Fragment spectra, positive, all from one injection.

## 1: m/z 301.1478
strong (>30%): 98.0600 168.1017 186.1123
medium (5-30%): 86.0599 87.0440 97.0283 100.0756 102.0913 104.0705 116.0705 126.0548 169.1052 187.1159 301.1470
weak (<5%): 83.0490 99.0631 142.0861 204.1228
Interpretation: Tentative composition C14H22NO6+. The selected precursor is its M+1 isotope peak. Eluted at 0.8 min.

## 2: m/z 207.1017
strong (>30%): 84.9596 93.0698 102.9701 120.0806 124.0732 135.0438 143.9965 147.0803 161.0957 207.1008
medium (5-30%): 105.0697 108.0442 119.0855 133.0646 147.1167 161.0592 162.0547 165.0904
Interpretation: Losses from the precursor: C2H2O to 165.0904, CH2O2 to 161.0957, C2H6O to 161.0592, C2H4O2 to 147.0803. Low-mass fragments fit 147.1167 C11H15+, 119.0855 C9H11+, 105.0697 C8H9+, 93.0698 C7H9+. No confident formula. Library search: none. Eluted at 1.2 min.

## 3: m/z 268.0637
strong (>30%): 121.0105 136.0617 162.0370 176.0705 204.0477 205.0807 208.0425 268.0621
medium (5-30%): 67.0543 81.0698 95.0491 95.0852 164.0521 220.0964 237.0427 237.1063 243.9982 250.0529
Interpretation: Losses from the precursor: H2O to 250.0529, C2H4O2 to 208.0425, CH2O2 + H2O to 204.0477. Low-mass fragments fit 136.0617 C5H6N5+, 95.0852 C7H11+, 95.0491 C6H7O+, 81.0698 C6H9+, 67.0543 C5H7+. Often a marker: 136.0617 (protonated adenine); isomers are possible. No confident formula. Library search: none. Eluted at 1.6 min.

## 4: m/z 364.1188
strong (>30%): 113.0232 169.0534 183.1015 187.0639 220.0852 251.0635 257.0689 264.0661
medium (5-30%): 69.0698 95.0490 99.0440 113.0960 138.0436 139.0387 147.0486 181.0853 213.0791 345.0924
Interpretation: Low-mass fragments fit 139.0387 C7H7O3+, 113.0960 C7H13O+, 113.0232 C5H5O3+, 99.0440 C5H7O2+, 95.0490 C6H7O+, 69.0698 C5H9+. No confident formula. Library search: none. Eluted at 2.8 min.

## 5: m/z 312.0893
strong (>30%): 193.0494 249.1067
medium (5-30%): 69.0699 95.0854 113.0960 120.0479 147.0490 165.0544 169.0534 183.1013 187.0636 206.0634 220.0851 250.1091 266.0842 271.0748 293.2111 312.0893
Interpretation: Composition C14H18NO5S+; not identified further. This ion alone may not settle the call. Eluted at 2.8 min.

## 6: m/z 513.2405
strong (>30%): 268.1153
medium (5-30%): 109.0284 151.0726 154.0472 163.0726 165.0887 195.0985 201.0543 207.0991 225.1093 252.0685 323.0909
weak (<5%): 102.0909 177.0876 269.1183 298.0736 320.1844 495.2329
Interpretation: Low-mass fragments fit 109.0284 C6H5O2+. No confident formula. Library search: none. Eluted at 3.4 min.

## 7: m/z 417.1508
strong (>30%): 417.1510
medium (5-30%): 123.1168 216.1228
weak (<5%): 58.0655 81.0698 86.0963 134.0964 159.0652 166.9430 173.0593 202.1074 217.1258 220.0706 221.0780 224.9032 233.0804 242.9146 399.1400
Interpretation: Losses from the precursor: H2O to 399.1400. Low-mass fragments fit 159.0652 C7H11O4+, 134.0964 C9H12N+, 123.1168 C9H15+, 86.0963 C5H12N+, 81.0698 C6H9+, 58.0655 C3H8N+. Often a marker: 86.0963 (leucine or isoleucine immonium); isomers are possible. Candidate ion formulas, none certain: C18H29N2O5S2+ (score 0.25, explains 83%). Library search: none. Eluted at 3.5 min.

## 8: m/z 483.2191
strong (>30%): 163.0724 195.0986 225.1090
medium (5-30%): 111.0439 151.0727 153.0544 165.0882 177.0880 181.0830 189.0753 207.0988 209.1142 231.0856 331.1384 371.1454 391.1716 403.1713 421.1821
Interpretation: Low-mass fragments fit 153.0544 C8H9O3+, 111.0439 C6H7O2+. Candidate ion formulas, none certain: C22H36NaO10+ (score 0.37, explains 100%). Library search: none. Eluted at 3.9 min.

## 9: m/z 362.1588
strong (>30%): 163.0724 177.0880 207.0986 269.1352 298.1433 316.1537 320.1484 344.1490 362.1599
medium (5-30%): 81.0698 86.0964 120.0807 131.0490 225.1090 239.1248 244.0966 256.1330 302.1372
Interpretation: Likely formula C19H23NO6 ([M+H]+, ion C19H24NO6+). Eluted at 4.2 min.

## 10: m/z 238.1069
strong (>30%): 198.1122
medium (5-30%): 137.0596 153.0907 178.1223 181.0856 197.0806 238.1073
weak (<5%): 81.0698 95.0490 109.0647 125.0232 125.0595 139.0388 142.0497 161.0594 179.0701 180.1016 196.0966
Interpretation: Tentative composition C12H16NO4+. Eluted at 5.0 min.
Peak assignments: 137.0596 = C8H9O2+ (loss of C4H7NO2) | 153.0907 = C9H13O2+ (loss of C3H3NO2) | 181.0856 = C10H13O3+ (loss of C2H3NO) | 197.0806 = C10H13O4+ (loss of C2H3N) | 238.1073 = precursor

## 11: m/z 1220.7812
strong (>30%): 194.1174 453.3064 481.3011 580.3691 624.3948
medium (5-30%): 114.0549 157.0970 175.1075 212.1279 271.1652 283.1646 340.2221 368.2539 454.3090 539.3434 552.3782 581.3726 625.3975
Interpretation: Low-mass fragments fit 157.0970 C7H13N2O2+, 114.0549 C5H8NO2+. No confident formula. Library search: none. Eluted at 5.2 min.

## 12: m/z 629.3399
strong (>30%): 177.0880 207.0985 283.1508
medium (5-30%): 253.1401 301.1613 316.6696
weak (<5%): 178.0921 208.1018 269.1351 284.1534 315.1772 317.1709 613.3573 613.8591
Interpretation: Candidate ion formulas, none certain: C32H50N2NaO9+ (score 0.09, explains 78%). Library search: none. Eluted at 5.5 min.

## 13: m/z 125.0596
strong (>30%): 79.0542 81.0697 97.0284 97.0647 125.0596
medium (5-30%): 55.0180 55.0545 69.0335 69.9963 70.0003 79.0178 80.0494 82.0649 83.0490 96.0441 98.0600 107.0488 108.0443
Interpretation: Likely formula C7H8O2 ([M+H]+, ion C7H9O2+). Eluted at 5.7 min.
Peak assignments: 55.0180 = C3H3O+ (loss of C4H6O) | 55.0545 = C4H7+ (loss of C3H2O2) | 69.0335 = C4H5O+ (loss of C3H4O) | 79.0178 = C5H3O+ (loss of C2H6O) | 79.0542 = C6H7+ (loss of CH2O2) | 81.0697 = C6H9+ (loss of CO2) | 83.0490 = C5H7O+ (loss of C2H2O) | 97.0284 = C5H5O2+ (loss of C2H4) | 97.0647 = C6H9O+ (loss of CO) | 107.0488 = C7H7O+ (loss of H2O) | 125.0596 = precursor

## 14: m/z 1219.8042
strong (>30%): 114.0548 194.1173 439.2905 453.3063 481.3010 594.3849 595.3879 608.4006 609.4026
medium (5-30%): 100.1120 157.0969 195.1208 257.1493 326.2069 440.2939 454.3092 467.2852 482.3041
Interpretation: Low-mass fragments fit 157.0969 C7H13N2O2+, 114.0548 C5H8NO2+, 100.1120 C6H14N+. No confident formula. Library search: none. Eluted at 5.8 min.

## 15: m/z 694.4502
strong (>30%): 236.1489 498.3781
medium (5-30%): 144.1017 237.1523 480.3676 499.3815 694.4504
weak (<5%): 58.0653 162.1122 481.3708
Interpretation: Candidate ion formulas, none certain: C38H64NO10+ (score 0.56, explains 94%). Assuming C38H64NO10+: main product ions: 498.3781 C28H52NO6+, 480.3676 C28H50NO5+, 236.1489 C10H22NO5+, 144.1017 C7H14NO2+. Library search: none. Eluted at 6.7 min.

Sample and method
Source: Alternaria
Acquired on: Q Exactive
Method: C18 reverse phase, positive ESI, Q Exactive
Material: fungal culture extract
Time: 3 weeks
Extract: ethyl acetate
Dataset: Chemical and Genetic Fungal Diversity
